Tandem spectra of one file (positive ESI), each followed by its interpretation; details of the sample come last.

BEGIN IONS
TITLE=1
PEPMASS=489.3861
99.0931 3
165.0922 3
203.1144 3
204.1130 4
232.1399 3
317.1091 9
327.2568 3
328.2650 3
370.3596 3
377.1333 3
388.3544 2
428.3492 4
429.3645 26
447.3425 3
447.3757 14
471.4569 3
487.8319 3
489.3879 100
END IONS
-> Losses from the precursor: C2H2O to 447.3757, C2H4O2 to 429.3645. No confident formula. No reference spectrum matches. tR 4.9 min.

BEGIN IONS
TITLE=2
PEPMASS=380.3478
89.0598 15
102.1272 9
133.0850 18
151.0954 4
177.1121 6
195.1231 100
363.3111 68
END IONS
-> Low-mass fragments fit 102.1272 C6H16N+, 89.0598 C4H9O2+. Often a marker: 89.0598 (polyethylene glycol unit); isomers are possible. No confident formula. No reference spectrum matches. tR 1.8 min.

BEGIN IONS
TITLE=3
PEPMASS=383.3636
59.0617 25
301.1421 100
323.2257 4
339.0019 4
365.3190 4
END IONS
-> Best ion formula, uncertain: C23H47N2O2+. Another ion of the same compound would help confirm this. tR 4.1 min.

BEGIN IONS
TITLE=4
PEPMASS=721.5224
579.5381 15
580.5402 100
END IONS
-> Formula candidates: C42H74O7P+ (89% of fragment height). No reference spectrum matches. tR 7.4 min.

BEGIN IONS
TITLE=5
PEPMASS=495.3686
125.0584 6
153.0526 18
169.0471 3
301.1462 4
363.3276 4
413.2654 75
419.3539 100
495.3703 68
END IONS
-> Best ion formula, uncertain: C29H51O6+. Another ion of the same compound would help confirm this. Estimated probability 0.88. tR 5.0 min.
Assigned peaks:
419.3539 C27H47O3+ loss of C2H4O3
495.3703 precursor

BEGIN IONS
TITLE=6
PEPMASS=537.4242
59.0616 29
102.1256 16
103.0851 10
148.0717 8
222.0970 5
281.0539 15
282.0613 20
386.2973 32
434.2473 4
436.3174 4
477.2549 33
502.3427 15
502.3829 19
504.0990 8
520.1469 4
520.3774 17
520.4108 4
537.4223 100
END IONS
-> Losses from the precursor: H2O + NH3 to 502.3829. Low-mass fragments fit 59.0616 C2H7N2+. No confident formula. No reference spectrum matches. tR 4.5 min.

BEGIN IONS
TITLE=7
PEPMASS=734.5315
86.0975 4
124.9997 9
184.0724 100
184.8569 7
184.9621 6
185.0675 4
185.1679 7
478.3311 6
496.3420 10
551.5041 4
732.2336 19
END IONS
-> Formula candidates: C39H77NO9P+ (75% of fragment height). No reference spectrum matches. tR 6.6 min.

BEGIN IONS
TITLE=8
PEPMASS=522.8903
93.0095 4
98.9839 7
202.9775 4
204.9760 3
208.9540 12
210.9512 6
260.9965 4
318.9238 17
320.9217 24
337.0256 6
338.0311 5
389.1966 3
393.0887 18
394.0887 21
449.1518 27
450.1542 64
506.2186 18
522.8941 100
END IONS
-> Reads as inorganic or metal-containing ion. This scan alone may not settle the call. Estimated probability 0.61. tR 1.0 min.

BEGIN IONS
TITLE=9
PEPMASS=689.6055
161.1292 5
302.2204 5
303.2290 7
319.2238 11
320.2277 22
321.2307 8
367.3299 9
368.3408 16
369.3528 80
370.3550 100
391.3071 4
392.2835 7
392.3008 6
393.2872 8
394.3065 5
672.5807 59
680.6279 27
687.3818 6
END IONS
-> Formula candidates: C39H81N2O7+ (77% of fragment height). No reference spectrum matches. tR 9.3 min.

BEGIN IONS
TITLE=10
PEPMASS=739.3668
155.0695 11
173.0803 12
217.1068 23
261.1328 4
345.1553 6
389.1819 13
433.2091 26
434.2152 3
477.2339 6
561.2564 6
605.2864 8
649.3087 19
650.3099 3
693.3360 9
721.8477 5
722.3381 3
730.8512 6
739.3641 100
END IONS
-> Losses from the precursor: NH3 to 722.3381. Formula candidates: C36H55N2O14+ (85% of fragment height). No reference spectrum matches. tR 0.4 min.

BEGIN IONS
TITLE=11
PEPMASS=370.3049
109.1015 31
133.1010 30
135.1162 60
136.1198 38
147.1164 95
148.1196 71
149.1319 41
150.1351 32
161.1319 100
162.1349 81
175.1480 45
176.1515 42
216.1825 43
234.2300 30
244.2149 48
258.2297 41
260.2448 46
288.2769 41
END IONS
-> Low-mass fragments fit 133.1010 C10H13+, 109.1015 C8H13+. No confident formula. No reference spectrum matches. tR 10.5 min.

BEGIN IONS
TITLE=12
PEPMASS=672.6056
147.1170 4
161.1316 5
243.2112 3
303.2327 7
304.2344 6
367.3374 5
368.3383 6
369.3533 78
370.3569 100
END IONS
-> Formula candidates: C42H78N3O3+ (93% of fragment height). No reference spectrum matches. tR 9.3 min.

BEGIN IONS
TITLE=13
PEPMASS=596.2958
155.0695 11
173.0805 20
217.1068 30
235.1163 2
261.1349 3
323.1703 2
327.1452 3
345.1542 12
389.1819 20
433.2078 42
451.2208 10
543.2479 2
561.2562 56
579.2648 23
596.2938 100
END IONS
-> Best ion formula, uncertain: C26H46NO14+. Estimated probability 0.54. tR 0.3 min.
Assigned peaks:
155.0695 C8H11O3+
173.0805 C8H13O4+
217.1068 C10H17O5+
235.1163 C10H19O6+
261.1349 C12H21O6+
327.1452 C16H23O7+
345.1542 C16H25O8+
389.1819 C18H29O9+
433.2078 C20H33O10+
561.2562 C26H41O13+ loss of H2O + NH3
579.2648 C26H43O14+ loss of NH3
596.2938 precursor
Ranked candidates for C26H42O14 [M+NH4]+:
O=C(O)CCCCC(=O)OCCOCCOC(=O)CCCCC(=O)OCCOCCOC(=O)CCCCC(=O)O (in silico) (22%)
something else (78%)

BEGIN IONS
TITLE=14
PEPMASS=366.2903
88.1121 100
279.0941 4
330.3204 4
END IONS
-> Low-mass fragments fit 88.1121 C5H14N+. Formula candidates: C24H36N3+ (62% of fragment height). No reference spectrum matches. tR 1.0 min.

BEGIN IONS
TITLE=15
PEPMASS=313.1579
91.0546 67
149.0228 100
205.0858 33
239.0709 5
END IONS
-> Low-mass fragments fit 91.0546 C7H7+. Often a marker: 91.0546 (benzyl or tropylium); isomers are possible. Formula candidates: C18H21N2O3+ (92% of fragment height); C15H25N2O3S+ (88% of fragment height). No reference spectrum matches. tR 1.0 min.

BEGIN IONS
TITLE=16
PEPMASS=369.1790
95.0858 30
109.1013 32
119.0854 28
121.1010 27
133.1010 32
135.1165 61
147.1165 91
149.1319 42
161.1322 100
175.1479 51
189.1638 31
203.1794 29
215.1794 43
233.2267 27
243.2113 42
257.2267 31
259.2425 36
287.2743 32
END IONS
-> Best ion formula, uncertain: C19H26N2NaO4+. The call may need more than this one scan. Estimated probability 0.69. tR 10.8 min.
Assigned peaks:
95.0858 C7H11+
109.1013 C8H13+
119.0854 C9H11+
121.1010 C9H13+
133.1010 C10H13+
135.1165 C10H15+
147.1165 C11H15+
149.1319 C11H17+
161.1322 C12H17+
175.1479 C13H19+
189.1638 C14H21+
203.1794 C15H23+
215.1794 C16H23+

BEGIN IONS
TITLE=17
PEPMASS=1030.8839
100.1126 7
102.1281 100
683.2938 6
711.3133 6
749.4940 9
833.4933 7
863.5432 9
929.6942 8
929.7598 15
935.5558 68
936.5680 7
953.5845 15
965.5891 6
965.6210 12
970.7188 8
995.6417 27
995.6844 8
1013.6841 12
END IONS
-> Best ion formula, uncertain: C67H116NO6+. tR 10.2 min.

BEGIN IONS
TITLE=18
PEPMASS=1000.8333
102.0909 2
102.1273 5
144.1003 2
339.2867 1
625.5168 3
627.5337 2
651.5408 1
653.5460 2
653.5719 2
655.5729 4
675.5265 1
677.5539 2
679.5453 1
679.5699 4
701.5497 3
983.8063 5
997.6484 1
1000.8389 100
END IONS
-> Best ion formula, uncertain: C65H110NO6+. This scan alone may not settle the call. Estimated probability 0.77. tR 10.5 min.
Assigned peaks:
339.2867 C21H39O3+
625.5168 C41H69O4+
627.5337 C41H71O4+
653.5460 C43H73O4+
653.5719 C40H77O6+
677.5539 C45H73O4+
679.5699 C45H75O4+
701.5497 C47H73O4+
983.8063 C65H107O6+ loss of NH3
1000.8389 precursor

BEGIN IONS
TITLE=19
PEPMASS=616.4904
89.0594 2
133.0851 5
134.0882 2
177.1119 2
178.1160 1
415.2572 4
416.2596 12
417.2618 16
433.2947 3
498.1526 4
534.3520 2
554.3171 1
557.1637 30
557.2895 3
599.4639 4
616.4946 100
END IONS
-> Best ion formula, uncertain: C31H68NO10+. The selected precursor is its M+2 isotope peak. tR 1.9 min.

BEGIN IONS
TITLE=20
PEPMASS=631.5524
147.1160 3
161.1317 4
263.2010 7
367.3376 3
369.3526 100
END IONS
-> A weak lead: CE 17:4, C44H70O2, [M+H]+. Estimated probability 0.93. tR 8.9 min.
Assigned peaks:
263.2010 C17H27O2+
369.3526 C27H45+

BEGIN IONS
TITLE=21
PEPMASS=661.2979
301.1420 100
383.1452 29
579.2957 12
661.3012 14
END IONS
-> Formula candidates: C31H50O13P+ (100% of fragment height). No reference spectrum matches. tR 12.4 min.

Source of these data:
Organism or sample type: Mus musculus
This injection: time: 24 weeks of age; material: plasma; treatment: high-fat diet; strain: C57BL/6
Dataset: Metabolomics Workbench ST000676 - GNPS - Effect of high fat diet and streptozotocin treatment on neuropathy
